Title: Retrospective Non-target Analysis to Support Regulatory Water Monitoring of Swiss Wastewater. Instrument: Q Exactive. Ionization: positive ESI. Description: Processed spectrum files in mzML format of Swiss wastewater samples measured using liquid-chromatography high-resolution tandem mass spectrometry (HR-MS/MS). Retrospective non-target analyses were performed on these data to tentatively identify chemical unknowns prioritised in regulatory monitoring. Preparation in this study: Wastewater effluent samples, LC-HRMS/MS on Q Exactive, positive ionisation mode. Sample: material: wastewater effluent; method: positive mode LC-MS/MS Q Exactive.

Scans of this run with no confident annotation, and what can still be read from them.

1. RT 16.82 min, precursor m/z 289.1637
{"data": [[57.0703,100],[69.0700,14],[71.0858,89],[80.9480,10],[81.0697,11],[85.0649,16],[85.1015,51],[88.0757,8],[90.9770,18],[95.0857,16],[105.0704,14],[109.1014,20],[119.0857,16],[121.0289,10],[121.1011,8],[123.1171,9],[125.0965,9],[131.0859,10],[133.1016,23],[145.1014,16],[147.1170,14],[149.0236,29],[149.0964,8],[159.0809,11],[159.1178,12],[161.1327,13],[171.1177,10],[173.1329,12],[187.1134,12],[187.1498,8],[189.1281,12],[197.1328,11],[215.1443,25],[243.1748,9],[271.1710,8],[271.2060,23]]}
Small ions: 173.1329 C13H17+, 171.1177 C13H15+, 161.1327 C12H17+, 159.1178 C12H15+, 149.0964 C10H13O+, 147.1170 C11H15+, 145.1014 C11H13+, 133.1016 C10H13+, 131.0859 C10H11+, 125.0965 C8H13O+, 123.1171 C9H15+, 119.0857 C9H11+, 109.1014 C8H13+, 105.0704 C8H9+, 95.0857 C7H11+, 88.0757 C4H10NO+, 85.1015 C6H13+, 85.0649 C5H9O+, 81.0697 C6H9+, 71.0858 C5H11+, 69.0700 C5H9+, 57.0703 C4H9+. No confident formula. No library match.

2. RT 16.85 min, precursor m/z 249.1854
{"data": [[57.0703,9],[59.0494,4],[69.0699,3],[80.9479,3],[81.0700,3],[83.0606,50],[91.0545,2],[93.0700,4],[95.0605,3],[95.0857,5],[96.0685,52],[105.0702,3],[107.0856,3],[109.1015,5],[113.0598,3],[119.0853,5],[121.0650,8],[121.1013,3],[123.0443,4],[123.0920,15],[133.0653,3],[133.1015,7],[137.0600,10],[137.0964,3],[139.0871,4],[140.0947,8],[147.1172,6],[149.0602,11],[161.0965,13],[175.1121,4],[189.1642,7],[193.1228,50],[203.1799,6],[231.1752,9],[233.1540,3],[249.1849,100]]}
C16H25O2+; most likely C16H24O2 as [M+H]+. No structure assigned. (p = 0.96).
Peak formulas, by exact mass: 249.1849 C16H25O2+ precursor; 233.1540 C15H21O2+ loss of CH4; 231.1752 C16H23O+ loss of H2O; 203.1799 C15H23+ loss of CH2O2; 193.1228 C12H17O2+ loss of C4H8; 189.1642 C14H21+ loss of C2H4O2; 175.1121 C12H15O+ loss of C4H10O; 161.0965 C11H13O+ loss of C5H12O; 149.0602 C9H9O2+ loss of C7H16; 147.1172 C11H15+ loss of C5H10O2; 137.0964 C9H13O+ loss of C7H12O; 137.0600 C8H9O2+ loss of C8H16; 133.1015 C10H13+ loss of C6H12O2; 133.0653 C9H9O+ loss of C7H16O; 123.0443 C7H7O2+ loss of C9H18; 121.1013 C9H13+ loss of C7H12O2; 121.0650 C8H9O+ loss of C8H16O; 119.0853 C9H11+ loss of C7H14O2; 113.0598 C6H9O2+ loss of C10H16; 109.1015 C8H13+ loss of C8H12O2; 107.0856 C8H11+ loss of C8H14O2; 105.0702 C8H9+ loss of C8H16O2; 95.0857 C7H11+ loss of C9H14O2; 93.0700 C7H9+ loss of C9H16O2; 91.0545 C7H7+ loss of C9H18O2; 81.0700 C6H9+ loss of C10H16O2; 69.0699 C5H9+ loss of C11H16O2; 59.0494 C3H7O+ loss of C13H18O; 57.0703 C4H9+ loss of C12H16O2

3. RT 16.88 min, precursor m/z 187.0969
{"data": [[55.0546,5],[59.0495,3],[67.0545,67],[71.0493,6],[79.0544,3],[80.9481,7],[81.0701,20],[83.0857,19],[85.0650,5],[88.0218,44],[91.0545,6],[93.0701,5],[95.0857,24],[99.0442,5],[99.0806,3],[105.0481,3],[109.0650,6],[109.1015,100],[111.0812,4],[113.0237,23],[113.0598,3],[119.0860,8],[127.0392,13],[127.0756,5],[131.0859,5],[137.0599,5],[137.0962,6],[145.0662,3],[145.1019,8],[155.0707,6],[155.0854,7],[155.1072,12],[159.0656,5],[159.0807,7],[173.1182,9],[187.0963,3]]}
C9H15O4+; most likely C9H14O4 as [M+H]+. No structure assigned. (p = 0.88).
Peak formulas, by exact mass: 187.0963 C9H15O4+ precursor; 159.0656 C7H11O4+ loss of C2H4; 155.0707 C8H11O3+ loss of CH4O; 137.0599 C8H9O2+ loss of CH6O2; 127.0756 C7H11O2+ loss of C2H4O2; 127.0392 C6H7O3+ loss of C3H8O; 113.0237 C5H5O3+ loss of C4H10O; 109.1015 C8H13+ loss of CH2O4; 109.0650 C7H9O+ loss of C2H6O3; 99.0442 C5H7O2+ loss of C4H8O2; 95.0857 C7H11+ loss of C2H4O4; 93.0701 C7H9+ loss of C2H6O4; 91.0545 C7H7+ loss of C2H8O4; 85.0650 C5H9O+ loss of C4H6O3; 83.0857 C6H11+ loss of C3H4O4; 81.0701 C6H9+ loss of C3H6O4; 71.0493 C4H7O+ loss of C5H8O3; 67.0545 C5H7+ loss of C4H8O4; 55.0546 C4H7+ loss of C5H8O4

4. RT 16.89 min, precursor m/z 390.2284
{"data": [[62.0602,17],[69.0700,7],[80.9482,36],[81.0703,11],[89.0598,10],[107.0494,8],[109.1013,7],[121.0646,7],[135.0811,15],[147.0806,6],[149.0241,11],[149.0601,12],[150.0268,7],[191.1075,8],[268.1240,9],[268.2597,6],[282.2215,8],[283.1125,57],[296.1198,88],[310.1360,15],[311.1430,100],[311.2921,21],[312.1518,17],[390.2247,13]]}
Small ions: 147.0806 C10H11O+, 135.0811 C9H11O+, 109.1013 C8H13+, 107.0494 C7H7O+, 89.0598 C4H9O2+, 81.0703 C6H9+, 69.0700 C5H9+, 62.0602 C2H8NO+. No confident formula. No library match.

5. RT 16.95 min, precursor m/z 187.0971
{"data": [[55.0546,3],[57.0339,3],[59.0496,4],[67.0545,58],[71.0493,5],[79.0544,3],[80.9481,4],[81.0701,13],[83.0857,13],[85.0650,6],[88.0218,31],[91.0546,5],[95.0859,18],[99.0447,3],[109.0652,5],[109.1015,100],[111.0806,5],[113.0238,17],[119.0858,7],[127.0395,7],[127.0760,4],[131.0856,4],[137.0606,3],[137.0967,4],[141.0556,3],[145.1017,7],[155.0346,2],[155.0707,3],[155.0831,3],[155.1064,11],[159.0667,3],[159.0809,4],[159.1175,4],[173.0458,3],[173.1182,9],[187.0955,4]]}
C9H15O4+; most likely C9H14O4 as [M+H]+. No structure assigned. (p = 0.88).
Peak formulas, by exact mass: 187.0955 C9H15O4+ precursor; 127.0395 C6H7O3+ loss of C3H8O; 113.0238 C5H5O3+ loss of C4H10O; 111.0806 C7H11O+ loss of C2H4O3; 109.1015 C8H13+ loss of CH2O4; 109.0652 C7H9O+ loss of C2H6O3; 95.0859 C7H11+ loss of C2H4O4; 91.0546 C7H7+ loss of C2H8O4; 85.0650 C5H9O+ loss of C4H6O3; 83.0857 C6H11+ loss of C3H4O4; 81.0701 C6H9+ loss of C3H6O4; 71.0493 C4H7O+ loss of C5H8O3; 67.0545 C5H7+ loss of C4H8O4

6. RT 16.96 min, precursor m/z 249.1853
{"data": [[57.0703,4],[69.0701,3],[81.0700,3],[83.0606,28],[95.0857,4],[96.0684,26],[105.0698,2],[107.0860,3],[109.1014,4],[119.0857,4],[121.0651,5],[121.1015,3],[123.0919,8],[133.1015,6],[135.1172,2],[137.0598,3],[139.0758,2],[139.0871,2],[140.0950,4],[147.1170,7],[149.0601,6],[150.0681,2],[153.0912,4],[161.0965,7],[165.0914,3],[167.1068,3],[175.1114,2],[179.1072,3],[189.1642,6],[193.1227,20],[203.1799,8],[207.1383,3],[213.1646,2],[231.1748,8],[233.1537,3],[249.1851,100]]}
C16H25O2+; most likely C16H24O2 as [M+H]+. No structure assigned. (p = 0.95).
Peak formulas, by exact mass: 249.1851 C16H25O2+ precursor; 233.1537 C15H21O2+ loss of CH4; 231.1748 C16H23O+ loss of H2O; 213.1646 C16H21+ loss of 2 H2O; 207.1383 C13H19O2+ loss of C3H6; 203.1799 C15H23+ loss of CH2O2; 193.1227 C12H17O2+ loss of C4H8; 189.1642 C14H21+ loss of C2H4O2; 179.1072 C11H15O2+ loss of C5H10; 175.1114 C12H15O+ loss of C4H10O; 167.1068 C10H15O2+ loss of C6H10; 165.0914 C10H13O2+ loss of C6H12; 161.0965 C11H13O+ loss of C5H12O; 153.0912 C9H13O2+ loss of C7H12; 149.0601 C9H9O2+ loss of C7H16; 147.1170 C11H15+ loss of C5H10O2; 139.0758 C8H11O2+ loss of C8H14; 137.0598 C8H9O2+ loss of C8H16; 135.1172 C10H15+ loss of C6H10O2; 133.1015 C10H13+ loss of C6H12O2; 121.1015 C9H13+ loss of C7H12O2; 121.0651 C8H9O+ loss of C8H16O; 119.0857 C9H11+ loss of C7H14O2; 109.1014 C8H13+ loss of C8H12O2; 107.0860 C8H11+ loss of C8H14O2; 105.0698 C8H9+ loss of C8H16O2; 95.0857 C7H11+ loss of C9H14O2; 81.0700 C6H9+ loss of C10H16O2; 69.0701 C5H9+ loss of C11H16O2; 57.0703 C4H9+ loss of C12H16O2

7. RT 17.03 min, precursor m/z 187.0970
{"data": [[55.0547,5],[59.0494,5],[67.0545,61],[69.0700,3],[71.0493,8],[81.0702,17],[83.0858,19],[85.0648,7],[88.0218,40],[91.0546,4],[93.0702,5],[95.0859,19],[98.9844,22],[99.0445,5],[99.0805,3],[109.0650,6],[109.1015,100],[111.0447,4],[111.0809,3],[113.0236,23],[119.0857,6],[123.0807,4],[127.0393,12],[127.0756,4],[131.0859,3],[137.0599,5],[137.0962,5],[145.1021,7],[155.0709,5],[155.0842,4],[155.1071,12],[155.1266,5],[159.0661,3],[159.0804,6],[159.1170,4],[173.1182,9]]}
C9H15O4+; most likely C9H14O4 as [M+H]+. No structure assigned. (p = 0.88).
Peak formulas, by exact mass: 155.0709 C8H11O3+ loss of CH4O; 137.0599 C8H9O2+ loss of CH6O2; 127.0393 C6H7O3+ loss of C3H8O; 113.0236 C5H5O3+ loss of C4H10O; 111.0447 C6H7O2+ loss of C3H8O2; 109.1015 C8H13+ loss of CH2O4; 109.0650 C7H9O+ loss of C2H6O3; 99.0445 C5H7O2+ loss of C4H8O2; 95.0859 C7H11+ loss of C2H4O4; 93.0702 C7H9+ loss of C2H6O4; 85.0648 C5H9O+ loss of C4H6O3; 83.0858 C6H11+ loss of C3H4O4; 81.0702 C6H9+ loss of C3H6O4; 71.0493 C4H7O+ loss of C5H8O3; 67.0545 C5H7+ loss of C4H8O4; 59.0494 C3H7O+ loss of C6H8O3; 55.0547 C4H7+ loss of C5H8O4

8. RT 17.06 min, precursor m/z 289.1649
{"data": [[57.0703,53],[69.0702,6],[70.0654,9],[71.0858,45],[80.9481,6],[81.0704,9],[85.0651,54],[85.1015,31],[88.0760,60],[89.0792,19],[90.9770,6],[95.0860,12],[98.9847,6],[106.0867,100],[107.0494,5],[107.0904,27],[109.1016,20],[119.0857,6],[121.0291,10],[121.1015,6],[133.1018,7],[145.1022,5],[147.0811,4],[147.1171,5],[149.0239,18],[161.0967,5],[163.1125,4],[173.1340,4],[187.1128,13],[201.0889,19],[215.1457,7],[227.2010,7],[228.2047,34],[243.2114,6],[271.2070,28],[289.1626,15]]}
Mass differences fit C6H12O6 to 109.1016. Small ions: 121.1015 C9H13+, 109.1016 C8H13+, 106.0867 C4H12NO2+, 95.0860 C7H11+, 88.0760 C4H10NO+, 85.1015 C6H13+, 85.0651 C5H9O+, 81.0704 C6H9+, 71.0858 C5H11+, 70.0654 C4H8N+, 69.0702 C5H9+, 57.0703 C4H9+. No confident formula. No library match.
